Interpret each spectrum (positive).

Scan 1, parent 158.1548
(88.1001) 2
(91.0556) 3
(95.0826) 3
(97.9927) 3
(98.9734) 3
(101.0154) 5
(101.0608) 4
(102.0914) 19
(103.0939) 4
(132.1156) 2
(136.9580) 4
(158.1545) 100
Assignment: Ion formula probably C9H20NO+. Retention time: 3.8 min.

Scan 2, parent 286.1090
(88.0771) 4 C4H10NO+ loss of C12H6O3
(93.0672) 3
(100.0738) 5
(117.0753) 8
(128.0656) 7
(129.0739) 7
(131.0903) 5
(139.0771) 4
(141.0719) 8
(142.0766) 7
(143.0866) 5 C11H11+ loss of C5H5NO4
(156.0816) 8 C11H10N+ loss of C5H6O4
(157.1068) 4
(172.9687) 4
(184.1120) 21 C13H14N+ loss of C3H2O4
(185.1147) 6
(193.0053) 4
(206.0453) 5 C10H8NO4+ loss of C6H8
(225.9011) 4
(240.1086) 5
(244.1151) 4
(248.8971) 4
(253.0781) 3
(268.0128) 4
(268.0969) 100 C16H14NO3+ loss of H2O
(269.0993) 13
(284.2361) 28
(286.1111) 8 C16H16NO4+ (precursor)
Assignment: Ion C16H16NO4+, likely [M+H]+ of C16H15NO4; structure open. Class: Coumarins and derivatives. Estimated probability 0.85. Retention time: 3.9 min.
Chance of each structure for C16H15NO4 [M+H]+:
- Coumarin 343, O=C(O)c1cc2cc3c4c(c2oc1=O)CCCN4CCC3, p=50%
- other, p=50%

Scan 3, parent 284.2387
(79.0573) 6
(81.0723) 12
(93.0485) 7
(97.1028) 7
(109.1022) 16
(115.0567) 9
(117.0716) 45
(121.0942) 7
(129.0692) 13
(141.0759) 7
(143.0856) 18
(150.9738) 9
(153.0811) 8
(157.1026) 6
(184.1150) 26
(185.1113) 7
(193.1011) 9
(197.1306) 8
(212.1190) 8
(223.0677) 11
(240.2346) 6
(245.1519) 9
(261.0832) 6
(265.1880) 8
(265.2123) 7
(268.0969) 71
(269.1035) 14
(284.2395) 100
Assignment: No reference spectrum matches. Formula: undetermined. Retention time: 3.9 min.

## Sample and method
Instrument: maXis
Run type: pooled QC
Dataset: CMI - UVA Fecal Metabolomics 10.11.2018
